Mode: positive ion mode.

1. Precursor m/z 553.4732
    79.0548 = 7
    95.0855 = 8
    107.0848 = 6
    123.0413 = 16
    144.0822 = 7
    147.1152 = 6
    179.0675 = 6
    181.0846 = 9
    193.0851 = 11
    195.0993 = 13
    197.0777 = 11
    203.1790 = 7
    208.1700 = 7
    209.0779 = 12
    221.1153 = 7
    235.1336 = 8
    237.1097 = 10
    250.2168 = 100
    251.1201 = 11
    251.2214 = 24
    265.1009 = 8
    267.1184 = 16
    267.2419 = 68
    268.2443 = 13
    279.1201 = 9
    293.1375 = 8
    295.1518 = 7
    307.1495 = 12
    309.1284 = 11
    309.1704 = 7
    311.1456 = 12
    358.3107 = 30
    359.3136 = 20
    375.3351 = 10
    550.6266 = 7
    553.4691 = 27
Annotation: Low-mass fragments fit 95.0855 C7H11+, 79.0548 C6H7+. No formula scored well. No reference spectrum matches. Elutes at 9.6 min.

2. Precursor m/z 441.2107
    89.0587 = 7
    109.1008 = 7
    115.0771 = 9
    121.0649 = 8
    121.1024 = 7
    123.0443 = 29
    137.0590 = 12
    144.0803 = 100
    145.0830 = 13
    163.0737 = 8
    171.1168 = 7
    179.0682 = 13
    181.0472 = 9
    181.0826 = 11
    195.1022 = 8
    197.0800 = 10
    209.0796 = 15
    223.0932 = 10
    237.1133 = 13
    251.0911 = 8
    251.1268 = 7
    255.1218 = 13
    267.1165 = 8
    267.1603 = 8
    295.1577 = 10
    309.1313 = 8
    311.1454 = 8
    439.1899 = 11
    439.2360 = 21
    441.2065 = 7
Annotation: Low-mass fragments fit 171.1168 C13H15+, 123.0443 C7H7O2+, 121.0649 C8H9O+, 109.1008 C8H13+. No formula scored well. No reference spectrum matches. Elutes at 9.4 min.

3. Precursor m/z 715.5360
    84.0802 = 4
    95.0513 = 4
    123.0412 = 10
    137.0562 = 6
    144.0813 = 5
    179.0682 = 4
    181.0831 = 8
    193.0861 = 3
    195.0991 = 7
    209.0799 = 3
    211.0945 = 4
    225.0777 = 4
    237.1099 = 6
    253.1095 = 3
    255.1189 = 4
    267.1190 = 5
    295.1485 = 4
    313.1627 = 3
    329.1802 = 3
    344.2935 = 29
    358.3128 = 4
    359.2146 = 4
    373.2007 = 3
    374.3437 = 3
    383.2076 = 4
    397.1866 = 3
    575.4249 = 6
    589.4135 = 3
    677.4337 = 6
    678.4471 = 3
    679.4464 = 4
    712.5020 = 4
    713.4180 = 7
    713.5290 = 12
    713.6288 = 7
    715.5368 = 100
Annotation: No formula scored well. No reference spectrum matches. Elutes at 9.3 min.

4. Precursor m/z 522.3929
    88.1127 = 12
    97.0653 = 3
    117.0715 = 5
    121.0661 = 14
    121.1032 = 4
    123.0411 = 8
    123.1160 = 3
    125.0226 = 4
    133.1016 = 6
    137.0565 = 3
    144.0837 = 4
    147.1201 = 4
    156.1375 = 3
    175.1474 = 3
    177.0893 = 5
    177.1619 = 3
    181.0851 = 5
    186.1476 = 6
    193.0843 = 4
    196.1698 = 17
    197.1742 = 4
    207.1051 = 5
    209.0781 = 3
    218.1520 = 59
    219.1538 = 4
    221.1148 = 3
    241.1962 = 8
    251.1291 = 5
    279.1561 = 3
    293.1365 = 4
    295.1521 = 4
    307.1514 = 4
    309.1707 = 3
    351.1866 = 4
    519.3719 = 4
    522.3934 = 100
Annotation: Low-mass fragments fit 133.1016 C10H13+, 97.0653 C6H9O+, 88.1127 C5H14N+. No formula scored well. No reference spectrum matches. Elutes at 9.6 min.

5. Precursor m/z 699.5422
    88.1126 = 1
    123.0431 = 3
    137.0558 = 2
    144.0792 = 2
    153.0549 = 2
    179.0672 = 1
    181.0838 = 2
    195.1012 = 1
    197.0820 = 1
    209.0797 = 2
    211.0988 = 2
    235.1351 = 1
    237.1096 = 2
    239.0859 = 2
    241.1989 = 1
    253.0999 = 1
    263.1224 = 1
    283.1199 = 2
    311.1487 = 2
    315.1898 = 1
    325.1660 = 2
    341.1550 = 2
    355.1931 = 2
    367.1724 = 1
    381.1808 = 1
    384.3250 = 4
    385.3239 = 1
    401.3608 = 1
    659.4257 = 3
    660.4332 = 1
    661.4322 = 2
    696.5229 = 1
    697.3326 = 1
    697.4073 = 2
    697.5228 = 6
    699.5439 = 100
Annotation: Low-mass fragments fit 153.0549 C8H9O3+, 88.1126 C5H14N+. No formula scored well. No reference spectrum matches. Elutes at 9.6 min.

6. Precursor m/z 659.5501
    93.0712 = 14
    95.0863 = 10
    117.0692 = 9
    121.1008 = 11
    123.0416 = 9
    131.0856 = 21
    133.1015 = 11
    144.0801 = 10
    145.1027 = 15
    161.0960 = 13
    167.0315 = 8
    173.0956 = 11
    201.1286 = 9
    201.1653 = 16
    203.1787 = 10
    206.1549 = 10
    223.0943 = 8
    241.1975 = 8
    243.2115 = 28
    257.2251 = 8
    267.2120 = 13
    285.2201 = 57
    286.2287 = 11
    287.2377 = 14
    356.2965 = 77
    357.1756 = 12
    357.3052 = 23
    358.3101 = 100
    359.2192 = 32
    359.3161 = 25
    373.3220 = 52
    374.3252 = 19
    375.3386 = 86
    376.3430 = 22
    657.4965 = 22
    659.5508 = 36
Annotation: Low-mass fragments fit 133.1015 C10H13+, 131.0856 C10H11+, 121.1008 C9H13+, 95.0863 C7H11+. No formula scored well. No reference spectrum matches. Elutes at 9.6 min.

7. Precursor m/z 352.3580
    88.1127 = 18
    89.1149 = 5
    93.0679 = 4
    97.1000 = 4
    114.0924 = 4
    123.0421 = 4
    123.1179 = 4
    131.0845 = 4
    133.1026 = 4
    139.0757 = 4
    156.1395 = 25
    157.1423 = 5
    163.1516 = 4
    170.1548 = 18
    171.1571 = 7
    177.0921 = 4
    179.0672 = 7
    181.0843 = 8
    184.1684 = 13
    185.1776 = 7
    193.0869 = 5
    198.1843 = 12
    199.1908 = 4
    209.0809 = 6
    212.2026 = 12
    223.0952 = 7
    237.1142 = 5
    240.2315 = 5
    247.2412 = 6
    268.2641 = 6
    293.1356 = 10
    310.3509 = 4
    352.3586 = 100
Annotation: Likely amylamine-C18:1, CCCCCCCCC=CCCCCCCCC(=O)NCCCCC or a close isomer (C23H45NO, [M+H]+). Elutes at 9.6 min.

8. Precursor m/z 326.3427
    88.0758 = 4 <C4H10NO+>
    95.0853 = 1
    102.0922 = 3 <C5H12NO+>
    107.0861 = 2 <C8H11+>
    116.1074 = 2 <C6H14NO+>
    123.0400 = 1
    130.1204 = 2
    151.0747 = 1
    158.1575 = 2
    181.0838 = 1
    193.0832 = 1
    200.2020 = 1
    256.2640 = 32 <C16H34NO+ loss of C5H10>
    257.2682 = 5
    258.2753 = 1
    267.1251 = 2
    284.2941 = 1
    326.3430 = 100 <C21H44NO+ precursor>
Annotation: Likely formula C21H43NO ([M+H]+, ion C21H44NO+). Class: Fatty Acyls. Elutes at 9.5 min.
Chance of each structure for C21H43NO [M+H]+: amylamine-C16:0, CCCCCCCCCCCCCCCC(=O)NCCCCC 0.16; N-(3-methylbutyl)hexadecanamide, CCCCCCCCCCCCCCCC(=O)NCCC(C)C 0.10; CCCCCCCCCCCCCCCC(=O)NCC(C)CC (in silico) 0.06; not listed 0.68

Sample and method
Acquired on: maXis
Study design: Crude synthetic mixtures of N-acyl amides, made with fatty acids of different chain lengths and unsaturation, were analysed by LC-MS/MS. The spectra serve as reference standards for reverse metabolomics searches of public datasets. There is no biological comparison.
This injection: run type: standard; method: LC-MS/MS positive mode, maXis Q-ToF; material: synthetic N-acyl amide mixture from C20:4 fatty acid
Study: Synthetic mixtures of acyl amides
